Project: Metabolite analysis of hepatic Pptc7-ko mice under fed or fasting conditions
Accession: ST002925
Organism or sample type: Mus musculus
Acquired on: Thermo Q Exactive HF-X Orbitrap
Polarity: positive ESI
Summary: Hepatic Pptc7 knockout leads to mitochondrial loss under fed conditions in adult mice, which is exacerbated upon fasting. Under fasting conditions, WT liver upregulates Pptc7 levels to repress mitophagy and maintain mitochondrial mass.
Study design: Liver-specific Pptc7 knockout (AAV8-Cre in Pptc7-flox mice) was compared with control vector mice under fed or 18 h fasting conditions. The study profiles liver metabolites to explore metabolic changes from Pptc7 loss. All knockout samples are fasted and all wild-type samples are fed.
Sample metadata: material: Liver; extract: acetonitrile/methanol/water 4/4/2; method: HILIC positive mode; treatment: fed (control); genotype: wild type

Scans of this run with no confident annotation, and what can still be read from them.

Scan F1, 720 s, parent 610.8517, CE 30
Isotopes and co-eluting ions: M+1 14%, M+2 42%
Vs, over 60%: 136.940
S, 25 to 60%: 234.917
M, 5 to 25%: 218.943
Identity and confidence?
Likely inorganic or metal-containing ion. (p = 0.80)

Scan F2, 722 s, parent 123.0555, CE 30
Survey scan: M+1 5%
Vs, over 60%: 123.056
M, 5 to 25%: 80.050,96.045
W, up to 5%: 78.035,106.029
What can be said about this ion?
Tentatively Nicotinamide, NC(=O)c1cccnc1 (C6H6N2O, [M+H]+). (p = 0.65).
Chance of each structure for C6H6N2O [M+H]+: Nicotinamide, NC(=O)c1cccnc1 0.65; not listed 0.35
Annotated peaks: 80.050 = C5H6N+; 96.045 = C5H6NO+; 106.029 = C6H4NO+; 123.056 = C6H7N2O+ (precursor)

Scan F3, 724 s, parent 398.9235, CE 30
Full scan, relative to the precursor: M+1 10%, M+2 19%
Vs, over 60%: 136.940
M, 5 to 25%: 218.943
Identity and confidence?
Likely inorganic or metal-containing ion. (p = 0.80)

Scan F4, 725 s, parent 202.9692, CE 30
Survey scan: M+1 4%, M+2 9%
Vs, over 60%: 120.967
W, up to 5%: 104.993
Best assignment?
Likely salt cluster ion: C2H6O6PNa2+. This scan alone may not settle the call. (p = 0.95)

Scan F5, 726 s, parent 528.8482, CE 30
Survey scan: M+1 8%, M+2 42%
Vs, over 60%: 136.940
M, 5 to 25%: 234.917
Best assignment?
Likely inorganic or metal-containing ion. (p = 0.80)

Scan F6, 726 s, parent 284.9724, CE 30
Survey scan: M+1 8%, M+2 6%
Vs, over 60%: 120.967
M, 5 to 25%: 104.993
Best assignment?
Likely inorganic or metal-containing ion. (p = 0.80)

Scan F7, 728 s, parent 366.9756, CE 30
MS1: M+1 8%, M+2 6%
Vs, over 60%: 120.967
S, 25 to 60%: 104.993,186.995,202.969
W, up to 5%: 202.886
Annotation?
Likely salt cluster ion: C6H12O10PNa4+. (p = 0.93)

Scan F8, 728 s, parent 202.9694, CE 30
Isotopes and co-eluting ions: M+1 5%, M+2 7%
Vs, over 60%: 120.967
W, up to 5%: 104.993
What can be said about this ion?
Likely salt cluster ion: C2H6O6PNa2+. (p = 0.97)

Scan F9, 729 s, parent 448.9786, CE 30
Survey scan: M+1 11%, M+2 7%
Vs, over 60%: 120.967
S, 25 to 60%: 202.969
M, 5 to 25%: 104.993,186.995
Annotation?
Likely inorganic or metal-containing ion. (p = 0.80)

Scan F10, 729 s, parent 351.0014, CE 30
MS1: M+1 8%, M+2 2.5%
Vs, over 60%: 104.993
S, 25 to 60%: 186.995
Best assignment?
Likely salt cluster ion: C8H12O8Na5+. (p = 0.97)

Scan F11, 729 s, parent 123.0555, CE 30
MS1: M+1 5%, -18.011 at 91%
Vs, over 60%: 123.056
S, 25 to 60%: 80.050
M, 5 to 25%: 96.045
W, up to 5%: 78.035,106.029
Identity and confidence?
Tentatively Nicotinamide, NC(=O)c1cccnc1 (C6H6N2O, [M+H]+). (p = 0.64).
Chance of each structure for C6H6N2O [M+H]+: Nicotinamide, NC(=O)c1cccnc1 0.64; not listed 0.36
Annotated peaks: 78.035 = C5H4N+; 80.050 = C5H6N+; 96.045 = C5H6NO+; 106.029 = C6H4NO+; 123.056 = C6H7N2O+ (precursor)

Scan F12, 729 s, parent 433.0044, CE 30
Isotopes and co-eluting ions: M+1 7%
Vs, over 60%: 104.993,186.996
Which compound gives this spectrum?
Likely salt cluster ion: C10H15O10Na6+. (p = 0.87)

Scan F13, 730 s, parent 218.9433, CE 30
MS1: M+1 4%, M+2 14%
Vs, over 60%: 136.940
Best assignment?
Likely salt cluster ion: C2H6O6PNaK+. (p = 0.97)

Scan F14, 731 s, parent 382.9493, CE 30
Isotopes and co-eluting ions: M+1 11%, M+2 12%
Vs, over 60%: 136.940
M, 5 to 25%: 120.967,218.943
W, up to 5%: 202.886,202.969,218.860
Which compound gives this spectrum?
Likely inorganic or metal-containing ion. (p = 0.80)

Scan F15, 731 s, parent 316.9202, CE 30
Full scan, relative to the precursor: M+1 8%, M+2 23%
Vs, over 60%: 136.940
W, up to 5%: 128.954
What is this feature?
Likely inorganic or metal-containing ion. (p = 0.80)
